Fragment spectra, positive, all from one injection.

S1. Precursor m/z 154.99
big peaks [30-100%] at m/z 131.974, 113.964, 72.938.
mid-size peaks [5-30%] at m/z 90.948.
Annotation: Reads as inorganic or metal-containing ion. RT 5.3 min.

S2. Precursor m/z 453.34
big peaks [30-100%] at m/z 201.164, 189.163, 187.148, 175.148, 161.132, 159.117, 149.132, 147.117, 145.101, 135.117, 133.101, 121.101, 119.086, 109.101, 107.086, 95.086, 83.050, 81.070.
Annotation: Fragments with one fitting formula: 161.132 C12H17+, 149.132 C11H17+, 119.086 C9H11+, 109.101 C8H13+, 107.086 C8H11+, 95.086 C7H11+, 83.050 C5H7O+, 81.070 C6H9+. RT 5.3 min.

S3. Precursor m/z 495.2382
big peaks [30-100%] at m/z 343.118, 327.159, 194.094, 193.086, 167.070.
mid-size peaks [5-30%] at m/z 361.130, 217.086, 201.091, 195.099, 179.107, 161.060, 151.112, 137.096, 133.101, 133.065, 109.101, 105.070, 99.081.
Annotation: Fragments with one fitting formula: 151.112 C10H15O+, 137.096 C9H13O+, 109.101 C8H13+, 105.070 C8H9+, 99.081 C6H11O+. RT 5.3 min.

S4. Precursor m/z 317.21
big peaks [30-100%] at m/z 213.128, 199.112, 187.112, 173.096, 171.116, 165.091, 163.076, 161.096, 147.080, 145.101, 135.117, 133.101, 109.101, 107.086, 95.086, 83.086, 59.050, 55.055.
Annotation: Fragments with one fitting formula: 171.116 C13H15+, 109.101 C8H13+, 107.086 C8H11+, 95.086 C7H11+, 83.086 C6H11+. RT 5.4 min.

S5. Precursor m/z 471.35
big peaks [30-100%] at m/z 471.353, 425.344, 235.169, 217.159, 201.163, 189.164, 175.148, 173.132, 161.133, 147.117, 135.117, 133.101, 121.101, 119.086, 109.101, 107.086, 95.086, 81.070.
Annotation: Fragments with one fitting formula: 173.132 C13H17+, 161.133 C12H17+, 119.086 C9H11+, 109.101 C8H13+, 107.086 C8H11+, 95.086 C7H11+, 81.070 C6H9+. RT 5.5 min.

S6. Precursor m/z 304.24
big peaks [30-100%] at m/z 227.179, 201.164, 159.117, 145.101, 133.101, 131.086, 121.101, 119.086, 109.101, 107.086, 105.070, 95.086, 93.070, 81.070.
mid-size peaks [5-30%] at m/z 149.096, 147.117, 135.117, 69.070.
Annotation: Fragments with one fitting formula: 131.086 C10H11+, 119.086 C9H11+, 109.101 C8H13+, 107.086 C8H11+, 105.070 C8H9+, 95.086 C7H11+, 93.070 C7H9+, 81.070 C6H9+. RT 5.5 min.

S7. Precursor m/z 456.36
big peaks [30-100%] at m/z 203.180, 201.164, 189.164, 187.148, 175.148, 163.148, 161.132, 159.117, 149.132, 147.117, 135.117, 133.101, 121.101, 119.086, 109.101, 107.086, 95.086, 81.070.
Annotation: Fragments with one fitting formula: 163.148 C12H19+, 161.132 C12H17+, 149.132 C11H17+, 119.086 C9H11+, 109.101 C8H13+, 107.086 C8H11+, 95.086 C7H11+, 81.070 C6H9+. RT 5.5 min.

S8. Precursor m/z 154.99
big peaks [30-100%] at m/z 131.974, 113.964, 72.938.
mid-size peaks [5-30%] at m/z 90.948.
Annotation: Reads as inorganic or metal-containing ion. RT 5.5 min.

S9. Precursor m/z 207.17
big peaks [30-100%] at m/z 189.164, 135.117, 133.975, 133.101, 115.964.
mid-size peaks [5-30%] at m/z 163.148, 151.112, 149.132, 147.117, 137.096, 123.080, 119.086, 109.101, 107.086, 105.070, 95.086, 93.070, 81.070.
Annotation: Not annotated. RT 5.5 min.

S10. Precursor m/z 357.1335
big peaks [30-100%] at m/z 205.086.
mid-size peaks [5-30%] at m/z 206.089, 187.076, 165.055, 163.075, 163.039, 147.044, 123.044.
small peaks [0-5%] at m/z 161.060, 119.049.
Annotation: Fragments with one fitting formula: 123.044 C7H7O2+. RT 5.5 min.

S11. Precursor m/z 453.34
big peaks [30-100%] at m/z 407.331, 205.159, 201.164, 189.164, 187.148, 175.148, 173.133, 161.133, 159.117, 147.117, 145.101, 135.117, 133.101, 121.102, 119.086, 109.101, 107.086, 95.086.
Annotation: Fragments with one fitting formula: 173.133 C13H17+, 161.133 C12H17+, 119.086 C9H11+, 109.101 C8H13+, 107.086 C8H11+, 95.086 C7H11+. RT 5.6 min.

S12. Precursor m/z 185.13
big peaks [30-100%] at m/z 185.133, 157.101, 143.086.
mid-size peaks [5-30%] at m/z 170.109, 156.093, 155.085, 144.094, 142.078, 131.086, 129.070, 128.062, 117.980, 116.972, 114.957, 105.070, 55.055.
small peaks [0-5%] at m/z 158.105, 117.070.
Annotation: Fragments with one fitting formula: 105.070 C8H9+. RT 5.6 min.

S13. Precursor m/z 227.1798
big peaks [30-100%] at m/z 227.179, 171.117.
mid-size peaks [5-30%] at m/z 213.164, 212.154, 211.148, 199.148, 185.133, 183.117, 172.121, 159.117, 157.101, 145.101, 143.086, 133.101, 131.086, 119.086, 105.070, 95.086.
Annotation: Fragments with one fitting formula: 171.117 C13H15+, 157.101 C12H13+, 143.086 C11H11+, 131.086 C10H11+, 119.086 C9H11+, 105.070 C8H9+, 95.086 C7H11+. RT 5.6 min.

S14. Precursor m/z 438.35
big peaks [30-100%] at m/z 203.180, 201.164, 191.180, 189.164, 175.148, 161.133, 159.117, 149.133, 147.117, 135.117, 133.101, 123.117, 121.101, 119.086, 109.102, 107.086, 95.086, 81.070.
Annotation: Fragments with one fitting formula: 161.133 C12H17+, 149.133 C11H17+, 119.086 C9H11+, 109.102 C8H13+, 107.086 C8H11+, 95.086 C7H11+, 81.070 C6H9+. RT 5.6 min.

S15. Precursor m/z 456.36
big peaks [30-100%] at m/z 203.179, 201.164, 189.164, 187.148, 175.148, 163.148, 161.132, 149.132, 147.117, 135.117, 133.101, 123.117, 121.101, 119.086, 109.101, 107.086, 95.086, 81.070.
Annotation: Fragments with one fitting formula: 163.148 C12H19+, 161.132 C12H17+, 149.132 C11H17+, 119.086 C9H11+, 109.101 C8H13+, 107.086 C8H11+, 95.086 C7H11+, 81.070 C6H9+. RT 5.6 min.

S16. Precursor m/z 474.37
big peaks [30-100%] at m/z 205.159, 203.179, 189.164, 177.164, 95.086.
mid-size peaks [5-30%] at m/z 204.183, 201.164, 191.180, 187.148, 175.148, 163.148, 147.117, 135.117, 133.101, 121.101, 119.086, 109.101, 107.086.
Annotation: Fragments with one fitting formula: 163.148 C12H19+, 119.086 C9H11+, 109.101 C8H13+, 107.086 C8H11+, 95.086 C7H11+. RT 5.7 min.

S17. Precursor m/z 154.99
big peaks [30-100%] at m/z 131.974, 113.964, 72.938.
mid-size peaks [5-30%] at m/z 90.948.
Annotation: Reads as inorganic or metal-containing ion. RT 5.7 min.

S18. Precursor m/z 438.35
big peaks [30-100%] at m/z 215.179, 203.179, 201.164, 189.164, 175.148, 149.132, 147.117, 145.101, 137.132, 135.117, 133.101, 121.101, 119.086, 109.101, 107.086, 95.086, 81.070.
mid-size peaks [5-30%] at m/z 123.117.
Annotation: Fragments with one fitting formula: 149.132 C11H17+, 137.132 C10H17+, 119.086 C9H11+, 109.101 C8H13+, 107.086 C8H11+, 95.086 C7H11+, 81.070 C6H9+. RT 5.7 min.

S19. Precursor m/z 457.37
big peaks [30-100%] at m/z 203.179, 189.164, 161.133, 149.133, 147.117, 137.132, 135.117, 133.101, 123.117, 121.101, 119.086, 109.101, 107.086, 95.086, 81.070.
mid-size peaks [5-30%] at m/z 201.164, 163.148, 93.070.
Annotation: Fragments with one fitting formula: 161.133 C12H17+, 149.133 C11H17+, 137.132 C10H17+, 119.086 C9H11+, 109.101 C8H13+, 107.086 C8H11+, 95.086 C7H11+, 81.070 C6H9+. RT 5.7 min.

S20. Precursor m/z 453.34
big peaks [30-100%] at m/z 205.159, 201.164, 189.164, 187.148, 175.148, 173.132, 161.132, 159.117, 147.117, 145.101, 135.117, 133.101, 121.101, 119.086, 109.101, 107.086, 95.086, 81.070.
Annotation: Fragments with one fitting formula: 173.132 C13H17+, 161.132 C12H17+, 119.086 C9H11+, 109.101 C8H13+, 107.086 C8H11+, 95.086 C7H11+, 81.070 C6H9+. RT 5.7 min.

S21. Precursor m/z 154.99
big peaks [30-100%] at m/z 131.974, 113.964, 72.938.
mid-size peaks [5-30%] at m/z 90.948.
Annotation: Reads as inorganic or metal-containing ion. RT 5.7 min.

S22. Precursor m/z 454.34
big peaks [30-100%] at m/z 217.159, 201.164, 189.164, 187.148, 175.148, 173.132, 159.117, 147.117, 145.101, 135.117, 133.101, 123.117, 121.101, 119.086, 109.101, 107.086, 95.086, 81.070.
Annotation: The ion is C30H45O3+. What was isolated is the M+1 isotope of that ion. RT 5.7 min.

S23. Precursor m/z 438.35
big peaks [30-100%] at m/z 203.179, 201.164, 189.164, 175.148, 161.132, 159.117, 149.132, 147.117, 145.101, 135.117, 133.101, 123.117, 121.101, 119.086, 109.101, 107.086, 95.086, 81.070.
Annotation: Fragments with one fitting formula: 161.132 C12H17+, 149.132 C11H17+, 119.086 C9H11+, 109.101 C8H13+, 107.086 C8H11+, 95.086 C7H11+, 81.070 C6H9+. RT 5.8 min.

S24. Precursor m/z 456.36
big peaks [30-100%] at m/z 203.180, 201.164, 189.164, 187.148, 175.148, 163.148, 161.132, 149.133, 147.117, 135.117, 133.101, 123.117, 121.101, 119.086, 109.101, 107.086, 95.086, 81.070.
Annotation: Fragments with one fitting formula: 163.148 C12H19+, 161.132 C12H17+, 149.133 C11H17+, 119.086 C9H11+, 109.101 C8H13+, 107.086 C8H11+, 95.086 C7H11+, 81.070 C6H9+. RT 5.8 min.

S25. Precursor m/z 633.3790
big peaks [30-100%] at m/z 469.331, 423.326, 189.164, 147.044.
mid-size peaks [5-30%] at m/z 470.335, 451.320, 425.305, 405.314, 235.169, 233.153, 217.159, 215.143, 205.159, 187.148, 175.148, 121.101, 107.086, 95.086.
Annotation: Fragments with one fitting formula: 107.086 C8H11+, 95.086 C7H11+. RT 5.8 min.

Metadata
Sample origin: Euphorbiaceae
Acquired on: Q-Exactive Plus
Preparation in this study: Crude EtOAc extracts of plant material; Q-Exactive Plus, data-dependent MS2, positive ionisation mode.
Material: plant crude extract
Setting: New Caledonia
Extract: ethyl acetate
Method: Q-Exactive Plus, ddMS2, positive mode
Project: New Caledonian Euphorbiaceae part1
